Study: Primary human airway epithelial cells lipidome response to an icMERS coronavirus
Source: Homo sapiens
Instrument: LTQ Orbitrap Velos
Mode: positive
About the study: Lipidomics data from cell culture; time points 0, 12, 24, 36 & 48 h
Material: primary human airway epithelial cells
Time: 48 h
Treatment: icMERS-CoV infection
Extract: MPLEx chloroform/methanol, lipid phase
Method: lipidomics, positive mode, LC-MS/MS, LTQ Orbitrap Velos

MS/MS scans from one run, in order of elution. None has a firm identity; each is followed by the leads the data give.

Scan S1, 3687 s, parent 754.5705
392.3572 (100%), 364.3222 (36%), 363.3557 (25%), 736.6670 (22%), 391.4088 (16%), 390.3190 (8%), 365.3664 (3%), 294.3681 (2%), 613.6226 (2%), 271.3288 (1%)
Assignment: Composition C43H81NO7P+; not identified further. A better scan would help confirm this.

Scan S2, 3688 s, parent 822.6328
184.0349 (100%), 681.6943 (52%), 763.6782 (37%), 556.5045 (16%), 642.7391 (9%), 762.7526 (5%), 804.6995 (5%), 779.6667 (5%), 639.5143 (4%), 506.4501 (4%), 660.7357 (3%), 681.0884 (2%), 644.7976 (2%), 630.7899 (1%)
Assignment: A weak lead: PC 40:3, C48H90NO8P, [M+H-H2O]+.
Peak assignments: 556.5045 C37H66NO2+; 184.0349 C4H11NO5P+

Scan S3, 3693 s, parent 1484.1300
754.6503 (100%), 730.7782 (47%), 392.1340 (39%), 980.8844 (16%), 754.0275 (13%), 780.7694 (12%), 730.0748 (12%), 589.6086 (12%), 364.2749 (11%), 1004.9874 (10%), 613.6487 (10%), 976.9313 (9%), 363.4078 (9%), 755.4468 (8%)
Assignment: Best ion formula, uncertain: C84H161N2O14P2+. Another ion of the same compound would help confirm this. Much of the strong signal is not assigned to this ion.

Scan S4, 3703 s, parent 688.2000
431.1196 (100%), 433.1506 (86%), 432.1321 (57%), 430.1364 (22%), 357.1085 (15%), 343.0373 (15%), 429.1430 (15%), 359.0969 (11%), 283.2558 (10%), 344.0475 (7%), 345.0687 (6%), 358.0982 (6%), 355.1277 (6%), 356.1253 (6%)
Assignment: Tentative formulas, best first: C36H34NO13+ (85% of fragment height).

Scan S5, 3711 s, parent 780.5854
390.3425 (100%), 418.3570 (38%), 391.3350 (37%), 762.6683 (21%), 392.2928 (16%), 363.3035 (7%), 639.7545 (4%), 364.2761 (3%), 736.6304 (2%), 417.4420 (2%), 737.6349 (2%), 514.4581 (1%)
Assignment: Best ion formula, uncertain: C45H83NO7P+.

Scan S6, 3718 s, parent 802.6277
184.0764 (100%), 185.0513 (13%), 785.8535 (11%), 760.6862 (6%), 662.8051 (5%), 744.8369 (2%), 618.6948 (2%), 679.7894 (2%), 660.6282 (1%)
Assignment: Composition C45H89NO8P+; not identified further.

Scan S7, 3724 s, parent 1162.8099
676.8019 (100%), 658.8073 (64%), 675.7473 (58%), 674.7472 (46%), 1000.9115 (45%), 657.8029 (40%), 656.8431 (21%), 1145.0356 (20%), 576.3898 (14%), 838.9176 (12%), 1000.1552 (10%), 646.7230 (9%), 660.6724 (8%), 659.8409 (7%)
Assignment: Best ion formula, uncertain: C59H108N11O12+.

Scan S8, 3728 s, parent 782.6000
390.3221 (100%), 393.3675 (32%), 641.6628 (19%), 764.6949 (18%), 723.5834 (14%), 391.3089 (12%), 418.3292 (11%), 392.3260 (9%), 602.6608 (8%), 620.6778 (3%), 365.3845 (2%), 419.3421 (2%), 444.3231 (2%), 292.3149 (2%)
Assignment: Best ion formula, uncertain: C45H85NO7P+.
Peak assignments: 418.3292 C26H44NO3+

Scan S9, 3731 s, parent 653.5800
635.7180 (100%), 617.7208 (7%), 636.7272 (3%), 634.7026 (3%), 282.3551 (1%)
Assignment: Reads as inorganic or metal-containing ion.

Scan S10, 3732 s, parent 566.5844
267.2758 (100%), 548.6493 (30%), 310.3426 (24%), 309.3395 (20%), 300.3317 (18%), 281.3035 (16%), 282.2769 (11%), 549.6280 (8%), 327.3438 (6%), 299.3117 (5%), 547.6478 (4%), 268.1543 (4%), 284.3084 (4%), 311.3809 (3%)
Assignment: Composition C37H76NO2+; not identified further. A better scan would help confirm this.

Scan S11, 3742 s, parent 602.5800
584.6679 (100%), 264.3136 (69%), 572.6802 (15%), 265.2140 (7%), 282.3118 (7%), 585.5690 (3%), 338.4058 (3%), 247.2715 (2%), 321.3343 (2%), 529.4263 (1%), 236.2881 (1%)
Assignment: Composition C40H76NO2+; not identified further. A better scan would help confirm this. Much of the strong signal is not assigned to this ion.

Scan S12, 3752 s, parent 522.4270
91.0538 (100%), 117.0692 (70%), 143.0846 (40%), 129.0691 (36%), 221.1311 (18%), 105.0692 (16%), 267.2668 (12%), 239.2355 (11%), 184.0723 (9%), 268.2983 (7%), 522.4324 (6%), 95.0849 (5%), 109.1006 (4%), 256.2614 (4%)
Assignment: Tentative formulas, best first: C35H56NO2+ (90% of fragment height). If C35H56NO2+: main product ions: 268.2983 C18H38N+, 267.2668 C18H35O+, 239.2355 C16H31O+, 221.1311 C17H17+, 143.0846 C11H11+, 129.0691 C10H9+, 117.0692 C9H9+, 109.1006 C8H13+, 105.0692 C8H9+, 95.0849 C7H11+, 91.0538 C7H7+.

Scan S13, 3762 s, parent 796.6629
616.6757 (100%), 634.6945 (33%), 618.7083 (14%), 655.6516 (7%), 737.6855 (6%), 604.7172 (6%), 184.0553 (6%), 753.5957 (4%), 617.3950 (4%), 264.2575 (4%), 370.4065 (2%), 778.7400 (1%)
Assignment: Composition C47H90NO8+; not identified further. A better scan would help confirm this.

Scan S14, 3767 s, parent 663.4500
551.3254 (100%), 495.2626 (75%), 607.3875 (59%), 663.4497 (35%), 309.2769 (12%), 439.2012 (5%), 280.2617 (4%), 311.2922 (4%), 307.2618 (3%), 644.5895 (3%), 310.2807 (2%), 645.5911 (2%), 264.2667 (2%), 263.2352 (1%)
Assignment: Likely Tris(2,4-di-tert-butylphenyl)phosphate, CC(C)(C)c1ccc(OP(=O)(Oc2ccc(C(C)(C)C)cc2C(C)(C)C)Oc2ccc(C(C)(C)C)cc2C(C)(C)C)c(C(C)(C)C)c1 (C42H63O4P, [M+H]+). Class: Organic phosphoric acids and derivatives.
Possible structures for C42H63O4P [M+H]+ (probability): Tris(2,4-di-tert-butylphenyl)phosphate, CC(C)(C)c1ccc(OP(=O)(Oc2ccc(C(C)(C)C)cc2C(C)(C)C)Oc2ccc(C(C)(C)C)cc2C(C)(C)C)c(C(C)(C)C)c1, p=0.79; tris(3,5-ditert-butylphenyl) phosphate, CC(C)(C)c1cc(OP(=O)(Oc2cc(C(C)(C)C)cc(C(C)(C)C)c2)Oc2cc(C(C)(C)C)cc(C(C)(C)C)c2)cc(C(C)(C)C)c1, p=0.04; other, p=0.17
Peak assignments: 663.4497 C42H64O4P+ (precursor); 607.3875 C38H56O4P+; 551.3254 C34H48O4P+; 495.2626 C30H40O4P+; 439.2012 C26H32O4P+

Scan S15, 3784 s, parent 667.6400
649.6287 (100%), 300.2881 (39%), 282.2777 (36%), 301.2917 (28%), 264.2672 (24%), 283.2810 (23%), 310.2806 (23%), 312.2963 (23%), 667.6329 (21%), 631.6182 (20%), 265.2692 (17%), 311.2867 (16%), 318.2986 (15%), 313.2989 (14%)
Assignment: Mass differences fit H2O to 649.6287, 2 H2O to 631.6182.

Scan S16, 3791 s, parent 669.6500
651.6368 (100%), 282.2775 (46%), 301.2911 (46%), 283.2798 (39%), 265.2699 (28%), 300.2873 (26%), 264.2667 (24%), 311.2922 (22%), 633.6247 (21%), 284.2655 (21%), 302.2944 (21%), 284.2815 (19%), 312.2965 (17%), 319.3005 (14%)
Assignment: C41H85N2O4+; most likely C41H84N2O4 as [M+H]+. No structure assigned.
Possible structures for C41H84N2O4 [M+H]+ (probability): CCCCCCCCCCCCCCC(O)C(O)C(CO)NC(=O)CCCCCCCCCCCCCCCCCCCCCCN (in silico), p=0.09; CCCCCCCCCCCCCCCCCCCCCCNC(=O)NC(CO)C(O)C(O)CCCCCCCCCCCCCC (in silico), p=0.03; CCCCCCCCCCCCCCC(O)C(O)C(CO)NC(=O)CCCCCCCCN(CCCCCCC)CCCCCCC (in silico), p=0.03; other, p=0.85
Peak assignments: 651.6368 C41H83N2O3+; 633.6247 C41H81N2O2+; 311.2922 C20H39O2+; 300.2873 C18H38NO2+; 282.2775 C18H36NO+; 264.2667 C18H34N+

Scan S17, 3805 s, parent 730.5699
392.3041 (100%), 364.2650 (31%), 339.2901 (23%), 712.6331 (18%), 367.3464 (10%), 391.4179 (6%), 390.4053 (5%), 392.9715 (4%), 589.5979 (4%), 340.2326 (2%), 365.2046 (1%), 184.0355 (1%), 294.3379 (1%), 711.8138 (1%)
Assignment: Composition C41H81NO7P+; not identified further. Class: Glycerophospholipids. A better scan would help confirm this.
Peak assignments: 390.4053 C27H52N+; 339.2901 C24H37N+•

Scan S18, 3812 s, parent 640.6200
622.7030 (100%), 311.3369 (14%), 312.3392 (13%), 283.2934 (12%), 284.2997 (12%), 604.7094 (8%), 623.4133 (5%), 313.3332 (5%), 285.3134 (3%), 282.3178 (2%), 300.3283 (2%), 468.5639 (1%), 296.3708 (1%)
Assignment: Best ion formula, uncertain: C40H82NO4+. Much of the strong signal is not assigned to this ion.

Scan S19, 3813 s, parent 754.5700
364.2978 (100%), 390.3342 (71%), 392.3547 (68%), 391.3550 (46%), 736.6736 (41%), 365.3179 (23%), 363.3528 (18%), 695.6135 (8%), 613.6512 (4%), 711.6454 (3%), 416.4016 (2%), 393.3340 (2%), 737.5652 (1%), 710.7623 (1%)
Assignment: Best ion formula, uncertain: C43H81NO7P+.
Peak assignments: 391.3550 C26H47O2+; 390.3342 C25H44NO2+; 364.2978 C26H38N+

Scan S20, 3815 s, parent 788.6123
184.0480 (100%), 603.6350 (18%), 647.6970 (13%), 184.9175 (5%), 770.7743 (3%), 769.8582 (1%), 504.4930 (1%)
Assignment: Best ion formula, uncertain: C44H87NO8P+. Class: Glycerophospholipids.

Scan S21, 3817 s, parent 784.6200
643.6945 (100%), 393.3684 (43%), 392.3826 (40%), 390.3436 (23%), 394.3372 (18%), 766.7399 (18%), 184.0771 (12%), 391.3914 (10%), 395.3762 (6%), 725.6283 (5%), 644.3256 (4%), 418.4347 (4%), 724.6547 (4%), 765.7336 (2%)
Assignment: Composition C45H87NO7P+; not identified further. A better scan would help confirm this. Much of the strong signal is not assigned to this ion.

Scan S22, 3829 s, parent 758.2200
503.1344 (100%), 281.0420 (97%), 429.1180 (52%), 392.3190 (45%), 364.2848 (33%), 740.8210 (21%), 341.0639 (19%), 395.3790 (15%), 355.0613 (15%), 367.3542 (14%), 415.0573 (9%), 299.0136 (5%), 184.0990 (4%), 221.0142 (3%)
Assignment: Reads as siloxane background ion. A better scan would help confirm this.

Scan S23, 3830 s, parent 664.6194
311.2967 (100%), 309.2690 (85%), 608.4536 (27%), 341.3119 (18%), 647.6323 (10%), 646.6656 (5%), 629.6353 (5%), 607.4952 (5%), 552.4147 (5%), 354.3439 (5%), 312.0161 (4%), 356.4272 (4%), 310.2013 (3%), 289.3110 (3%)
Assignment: Composition C42H82NO4+; not identified further. A better scan would help confirm this.

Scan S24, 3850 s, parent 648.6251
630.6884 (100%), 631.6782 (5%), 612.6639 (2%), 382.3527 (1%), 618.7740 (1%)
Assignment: Composition C42H82NO3+; not identified further. A better scan would help confirm this. Much of the strong signal is not assigned to this ion.

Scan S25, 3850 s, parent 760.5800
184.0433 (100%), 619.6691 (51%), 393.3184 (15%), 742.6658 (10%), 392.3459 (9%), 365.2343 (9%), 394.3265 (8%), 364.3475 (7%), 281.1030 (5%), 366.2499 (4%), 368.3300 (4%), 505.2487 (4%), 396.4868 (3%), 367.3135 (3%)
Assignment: Best ion formula, uncertain: C42H83NO8P+.

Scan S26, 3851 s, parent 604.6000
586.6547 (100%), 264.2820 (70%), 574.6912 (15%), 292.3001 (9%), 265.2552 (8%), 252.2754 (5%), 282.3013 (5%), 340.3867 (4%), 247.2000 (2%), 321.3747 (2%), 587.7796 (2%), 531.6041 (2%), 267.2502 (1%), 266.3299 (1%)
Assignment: Composition C40H78NO2+; not identified further. A better scan would help confirm this. Much of the strong signal is not assigned to this ion.

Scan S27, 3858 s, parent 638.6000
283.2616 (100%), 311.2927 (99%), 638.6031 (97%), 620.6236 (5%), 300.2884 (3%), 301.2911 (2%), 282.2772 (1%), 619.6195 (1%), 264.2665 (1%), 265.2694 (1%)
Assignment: Best ion formula, uncertain: C40H80NO4+.
Peak assignments: 638.6031 C40H80NO4+ (precursor); 311.2927 C20H39O2+; 283.2616 C18H35O2+

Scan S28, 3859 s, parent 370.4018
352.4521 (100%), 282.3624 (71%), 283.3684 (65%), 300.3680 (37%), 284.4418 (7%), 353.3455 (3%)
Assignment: Best ion formula, uncertain: C24H52NO+. A better scan would help confirm this.

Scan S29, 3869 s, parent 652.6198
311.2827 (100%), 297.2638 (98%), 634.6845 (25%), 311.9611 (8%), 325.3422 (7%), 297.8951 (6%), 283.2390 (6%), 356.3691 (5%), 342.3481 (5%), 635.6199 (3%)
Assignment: Best ion formula, uncertain: C41H82NO4+. A better scan would help confirm this.
